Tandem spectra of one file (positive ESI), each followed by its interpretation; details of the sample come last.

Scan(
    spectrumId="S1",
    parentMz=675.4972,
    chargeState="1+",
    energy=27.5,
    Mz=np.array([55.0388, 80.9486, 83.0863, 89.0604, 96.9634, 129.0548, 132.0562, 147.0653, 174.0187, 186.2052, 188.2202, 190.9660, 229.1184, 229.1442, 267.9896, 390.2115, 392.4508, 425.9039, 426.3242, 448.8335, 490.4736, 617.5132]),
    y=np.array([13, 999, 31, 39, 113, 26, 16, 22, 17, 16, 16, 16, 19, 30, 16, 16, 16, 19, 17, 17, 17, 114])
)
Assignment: Composition C39H72KO6+; not identified further. Another ion of the same compound would help confirm this. Much of the strong signal is not assigned to this ion. It comes off at 13.6 min.

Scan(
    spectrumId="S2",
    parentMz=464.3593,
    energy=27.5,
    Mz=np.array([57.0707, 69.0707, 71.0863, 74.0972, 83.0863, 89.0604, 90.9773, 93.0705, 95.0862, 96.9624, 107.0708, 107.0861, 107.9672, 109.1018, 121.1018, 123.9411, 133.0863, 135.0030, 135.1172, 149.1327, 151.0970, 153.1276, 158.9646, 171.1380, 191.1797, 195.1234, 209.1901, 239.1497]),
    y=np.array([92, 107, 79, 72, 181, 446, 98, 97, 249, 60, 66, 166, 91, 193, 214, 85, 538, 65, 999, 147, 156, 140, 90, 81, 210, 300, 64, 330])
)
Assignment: Ion formula probably C24H50NO7+. This spectrum alone may not be enough to confirm it. Confidence 0.81. It comes off at 13.6 min.
Peak formulas, by exact mass: 239.1497 C10H23O6+ | 209.1901 C14H25O+ | 195.1234 C8H19O5+ | 191.1797 C14H23+ | 171.1380 C10H19O2+ | 153.1276 C10H17O+ | 151.0970 C6H15O4+ | 109.1018 C8H13+ | 107.0861 C8H11+ | 107.0708 C4H11O3+ | 95.0862 C7H11+ | 93.0705 C7H9+ | 83.0863 C6H11+ | 71.0863 C5H11+ | 69.0707 C5H9+ | 57.0707 C4H9+
Possible structures for C24H46O7 [M+NH4]+ (probability): Tetraethylene glycol di(2-ethylhexanoate), CCCCC(CC)C(=O)OCCOCCOCCOCCOC(=O)C(CC)CCCC (48%) | 2-[2-[2-(2-octanoyloxyethoxy)ethoxy]ethoxy]ethyl octanoate, CCCCCCCC(=O)OCCOCCOCCOCCOC(=O)CCCCCCC (3%) | not listed (49%)

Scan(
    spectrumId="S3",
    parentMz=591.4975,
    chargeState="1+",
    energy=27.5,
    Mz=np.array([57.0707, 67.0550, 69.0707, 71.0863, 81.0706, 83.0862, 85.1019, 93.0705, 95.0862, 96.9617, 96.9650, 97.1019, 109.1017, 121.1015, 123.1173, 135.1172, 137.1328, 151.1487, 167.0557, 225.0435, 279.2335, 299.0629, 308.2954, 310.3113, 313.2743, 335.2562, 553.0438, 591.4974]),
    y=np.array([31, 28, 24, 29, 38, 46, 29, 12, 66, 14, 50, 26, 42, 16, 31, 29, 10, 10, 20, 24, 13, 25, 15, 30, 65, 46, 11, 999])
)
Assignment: Likely formula C35H68O5 ([M+Na]+, ion C35H68NaO5+). Class: Glycerolipids. Confidence 0.74. It comes off at 13.6 min.
Peak formulas, by exact mass: 591.4974 precursor | 335.2562 C19H36NaO3+ | 313.2743 C19H37O3+ | 279.2335 C18H31O2+ | 151.1487 C11H19+ | 109.1017 C8H13+ | 97.1019 C7H13+ | 95.0862 C7H11+ | 93.0705 C7H9+ | 85.1019 C6H13+ | 83.0862 C6H11+ | 81.0706 C6H9+ | 71.0863 C5H11+ | 69.0707 C5H9+ | 67.0550 C5H7+ | 57.0707 C4H9+

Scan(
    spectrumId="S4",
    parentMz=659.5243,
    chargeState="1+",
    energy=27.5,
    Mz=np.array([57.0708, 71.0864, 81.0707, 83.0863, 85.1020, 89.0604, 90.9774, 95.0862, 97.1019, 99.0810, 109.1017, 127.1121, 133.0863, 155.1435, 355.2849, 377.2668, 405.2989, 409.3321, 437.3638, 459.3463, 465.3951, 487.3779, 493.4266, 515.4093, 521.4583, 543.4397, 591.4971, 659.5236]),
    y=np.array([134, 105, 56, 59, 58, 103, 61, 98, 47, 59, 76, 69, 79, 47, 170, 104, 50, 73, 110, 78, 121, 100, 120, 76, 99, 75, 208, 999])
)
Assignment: Ion formula probably C39H72NaO6+. It comes off at 13.6 min.
Peak formulas, by exact mass: 659.5236 precursor | 591.4971 C35H68NaO5+ loss of C4H4O | 543.4397 C33H60NaO4+ | 515.4093 C31H56NaO4+ | 487.3779 C29H52NaO4+ | 459.3463 C27H48NaO4+ | 405.2989 C23H42NaO4+ | 377.2668 C21H38NaO4+ | 155.1435 C10H19O+ | 127.1121 C8H15O+ | 109.1017 C8H13+ | 99.0810 C6H11O+ | 97.1019 C7H13+ | 95.0862 C7H11+ | 85.1020 C6H13+ | 83.0863 C6H11+ | 81.0707 C6H9+ | 71.0864 C5H11+ | 57.0708 C4H9+

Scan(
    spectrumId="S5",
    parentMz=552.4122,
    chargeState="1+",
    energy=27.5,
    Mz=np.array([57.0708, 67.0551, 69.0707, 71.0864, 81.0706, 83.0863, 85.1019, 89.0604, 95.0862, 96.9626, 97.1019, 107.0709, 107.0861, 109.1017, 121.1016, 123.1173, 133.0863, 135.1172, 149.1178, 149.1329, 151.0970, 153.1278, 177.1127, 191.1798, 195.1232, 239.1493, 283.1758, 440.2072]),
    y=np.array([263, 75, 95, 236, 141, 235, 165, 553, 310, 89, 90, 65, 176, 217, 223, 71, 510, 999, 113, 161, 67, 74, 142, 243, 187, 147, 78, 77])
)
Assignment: Ion formula probably C28H58NO9+. Confidence 0.64. It comes off at 13.6 min.
Peak formulas, by exact mass: 283.1758 C12H27O7+ | 239.1493 C10H23O6+ | 195.1232 C8H19O5+ | 191.1798 C14H23+ | 177.1127 C8H17O4+ | 153.1278 C10H17O+ | 151.0970 C6H15O4+ | 133.0863 C6H13O3+ | 109.1017 C8H13+ | 107.0861 C8H11+ | 107.0709 C4H11O3+ | 97.1019 C7H13+ | 95.0862 C7H11+ | 89.0604 C4H9O2+ | 85.1019 C6H13+ | 83.0863 C6H11+ | 81.0706 C6H9+ | 71.0864 C5H11+ | 69.0707 C5H9+ | 67.0551 C5H7+ | 57.0708 C4H9+

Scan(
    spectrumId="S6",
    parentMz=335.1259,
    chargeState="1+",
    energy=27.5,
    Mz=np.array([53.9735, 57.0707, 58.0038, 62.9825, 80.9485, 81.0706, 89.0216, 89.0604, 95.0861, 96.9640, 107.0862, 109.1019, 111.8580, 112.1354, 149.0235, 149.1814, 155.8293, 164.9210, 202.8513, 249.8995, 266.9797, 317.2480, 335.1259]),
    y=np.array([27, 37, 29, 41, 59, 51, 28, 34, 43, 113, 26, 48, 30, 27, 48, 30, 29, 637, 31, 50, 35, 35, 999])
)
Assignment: Composition C19H20NaO4+; not identified further. Another ion of the same compound would help confirm this. It comes off at 13.6 min.

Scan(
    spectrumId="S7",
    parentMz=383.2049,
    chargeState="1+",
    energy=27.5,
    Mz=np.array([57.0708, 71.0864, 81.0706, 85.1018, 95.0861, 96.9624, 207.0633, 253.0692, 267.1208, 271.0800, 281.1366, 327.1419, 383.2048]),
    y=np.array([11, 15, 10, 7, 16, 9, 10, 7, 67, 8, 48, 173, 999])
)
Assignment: Likely Tributyl citrate, CCCCOC(=O)CC(O)(CC(=O)OCCCC)C(=O)OCCCC (C18H32O7, [M+Na]+). Class: Carboxylic acids and derivatives. Confidence 0.89. It comes off at 13.7 min.
Peak formulas, by exact mass: 383.2048 precursor | 327.1419 C14H24NaO7+ loss of C4H8 | 281.1366 C13H22NaO5+ | 271.0800 C10H16NaO7+ | 267.1208 C12H20NaO5+ | 253.0692 C10H14NaO6+ | 207.0633 C9H12NaO4+ | 95.0861 C7H11+ | 81.0706 C6H9+ | 71.0864 C5H11+ | 57.0708 C4H9+ (piece *CCCC)
Possible structures for C18H32O7 [M+Na]+ (probability): Tributyl citrate, CCCCOC(=O)CC(O)(CC(=O)OCCCC)C(=O)OCCCC (89%) | tris(2-methylpropyl) 2-hydroxypropane-1,2,3-tricarboxylate, CC(C)COC(=O)CC(O)(CC(=O)OCC(C)C)C(=O)OCC(C)C (6%) | not listed (5%)

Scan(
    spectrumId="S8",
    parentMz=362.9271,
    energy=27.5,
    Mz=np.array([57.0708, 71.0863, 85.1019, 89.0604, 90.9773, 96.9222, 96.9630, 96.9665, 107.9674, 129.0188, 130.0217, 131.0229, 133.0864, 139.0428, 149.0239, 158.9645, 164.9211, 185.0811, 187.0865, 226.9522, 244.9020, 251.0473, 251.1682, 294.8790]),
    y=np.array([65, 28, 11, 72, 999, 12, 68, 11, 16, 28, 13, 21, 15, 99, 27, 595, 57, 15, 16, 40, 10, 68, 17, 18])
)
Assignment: Reads as salt cluster ion (C5H5O10Na6+). Confidence 0.94. It comes off at 13.7 min.

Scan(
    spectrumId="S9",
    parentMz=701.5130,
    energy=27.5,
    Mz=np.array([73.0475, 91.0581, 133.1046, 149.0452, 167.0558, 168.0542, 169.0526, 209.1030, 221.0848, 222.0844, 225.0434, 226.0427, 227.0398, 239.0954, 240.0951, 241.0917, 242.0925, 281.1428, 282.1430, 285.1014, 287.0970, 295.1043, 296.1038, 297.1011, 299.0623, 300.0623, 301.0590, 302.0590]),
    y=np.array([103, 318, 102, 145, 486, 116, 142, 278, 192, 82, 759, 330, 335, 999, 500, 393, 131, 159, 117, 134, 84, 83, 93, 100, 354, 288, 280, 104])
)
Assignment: Composition C41H74KO6+; not identified further. Another ion of the same compound would help confirm this. Much of the strong signal is not assigned to this ion. The spectrum may be mixed. It comes off at 13.7 min.

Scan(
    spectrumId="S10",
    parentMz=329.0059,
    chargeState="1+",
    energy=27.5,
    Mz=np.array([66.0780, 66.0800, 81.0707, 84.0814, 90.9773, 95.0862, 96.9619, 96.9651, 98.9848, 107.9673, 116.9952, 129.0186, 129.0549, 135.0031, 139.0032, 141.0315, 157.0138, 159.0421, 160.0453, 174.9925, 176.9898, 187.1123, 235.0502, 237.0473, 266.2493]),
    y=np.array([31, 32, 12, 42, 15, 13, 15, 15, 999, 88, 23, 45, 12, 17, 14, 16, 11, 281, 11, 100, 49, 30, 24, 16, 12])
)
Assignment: Ion formula probably C9H19Cl3O4P+. What was isolated is the M+2 isotope of that ion. It comes off at 13.7 min.

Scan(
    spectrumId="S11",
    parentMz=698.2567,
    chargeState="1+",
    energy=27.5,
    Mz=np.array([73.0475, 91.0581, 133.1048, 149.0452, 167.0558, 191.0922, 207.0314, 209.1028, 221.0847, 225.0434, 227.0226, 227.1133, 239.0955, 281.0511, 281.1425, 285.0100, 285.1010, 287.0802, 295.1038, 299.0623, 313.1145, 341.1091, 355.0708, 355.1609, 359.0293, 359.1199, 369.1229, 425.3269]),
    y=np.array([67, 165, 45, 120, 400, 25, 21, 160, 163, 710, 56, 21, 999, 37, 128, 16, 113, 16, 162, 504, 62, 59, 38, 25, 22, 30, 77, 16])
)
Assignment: Reads as siloxane background ion. Confidence 0.95. It comes off at 13.7 min.

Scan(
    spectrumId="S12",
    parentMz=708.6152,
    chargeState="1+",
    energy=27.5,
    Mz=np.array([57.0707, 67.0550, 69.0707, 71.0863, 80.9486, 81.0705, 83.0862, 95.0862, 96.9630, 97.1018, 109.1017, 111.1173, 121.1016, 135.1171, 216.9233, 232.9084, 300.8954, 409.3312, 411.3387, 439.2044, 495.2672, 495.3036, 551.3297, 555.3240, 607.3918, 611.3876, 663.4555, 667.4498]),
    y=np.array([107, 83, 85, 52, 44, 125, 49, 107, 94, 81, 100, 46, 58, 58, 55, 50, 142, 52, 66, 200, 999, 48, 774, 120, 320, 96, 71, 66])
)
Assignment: Ion formula probably C43H82NO6+. Much of the strong signal is not assigned to this ion. It comes off at 13.7 min.

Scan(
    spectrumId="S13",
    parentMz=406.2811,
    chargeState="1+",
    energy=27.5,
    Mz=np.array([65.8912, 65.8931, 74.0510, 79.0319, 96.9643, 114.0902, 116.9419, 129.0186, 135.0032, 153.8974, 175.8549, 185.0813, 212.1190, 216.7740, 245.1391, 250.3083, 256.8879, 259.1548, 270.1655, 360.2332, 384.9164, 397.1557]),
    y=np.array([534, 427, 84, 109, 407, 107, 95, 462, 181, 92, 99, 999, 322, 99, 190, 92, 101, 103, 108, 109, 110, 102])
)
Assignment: Composition C20H40NO7+; not identified further. This scan alone may not settle the call. It comes off at 13.7 min.

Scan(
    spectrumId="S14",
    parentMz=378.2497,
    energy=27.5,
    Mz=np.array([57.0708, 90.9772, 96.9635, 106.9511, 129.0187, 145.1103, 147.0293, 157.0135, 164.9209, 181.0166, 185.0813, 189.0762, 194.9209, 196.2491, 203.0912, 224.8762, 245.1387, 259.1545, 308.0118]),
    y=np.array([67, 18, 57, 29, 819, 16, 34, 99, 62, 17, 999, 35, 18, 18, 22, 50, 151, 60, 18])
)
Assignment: Likely Tributyl citrate, CCCCOC(=O)CC(O)(CC(=O)OCCCC)C(=O)OCCCC (C18H32O7, [M+NH4]+). Class: Carboxylic acids and derivatives. Confidence 0.73. It comes off at 13.7 min.
Peak formulas, by exact mass: 259.1545 C13H23O5+ | 245.1387 C12H21O5+ (piece *C(O)(CC(=O)OCCCC)C(=O)OCCCC) | 185.0813 C9H13O4+ | 157.0135 C6H5O5+ | 129.0187 C5H5O4+ | 57.0708 C4H9+ (piece *CCCC)
Possible structures for C18H32O7 [M+NH4]+ (probability): Tributyl citrate, CCCCOC(=O)CC(O)(CC(=O)OCCCC)C(=O)OCCCC (73%) | tris(2-methylpropyl) 2-hydroxypropane-1,2,3-tricarboxylate, CC(C)COC(=O)CC(O)(CC(=O)OCC(C)C)C(=O)OCC(C)C (5%) | dibutyl 2-(1-butylperoxyethenyl)-2-hydroxybutanedioate, C=C(OOCCCC)C(O)(CC(=O)OCCCC)C(=O)OCCCC (3%) | not listed (19%)

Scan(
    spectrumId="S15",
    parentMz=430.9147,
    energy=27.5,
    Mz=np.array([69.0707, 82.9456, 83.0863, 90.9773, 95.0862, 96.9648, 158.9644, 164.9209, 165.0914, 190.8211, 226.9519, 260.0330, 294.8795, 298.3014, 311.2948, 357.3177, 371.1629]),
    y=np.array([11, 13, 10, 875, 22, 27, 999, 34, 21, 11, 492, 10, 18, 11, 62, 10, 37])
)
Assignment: Reads as salt cluster ion (C6H6O12Na7+). Confidence 0.84. It comes off at 13.8 min.

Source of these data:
Source: Homo sapiens
MS platform: Thermo Q Exactive Orbitrap
This injection: clinical group: healthy; extract: hexane phase (neutral lipids); material: adipose tissue; sample source: Gluteal WAT; extraction phase: HEX
Project: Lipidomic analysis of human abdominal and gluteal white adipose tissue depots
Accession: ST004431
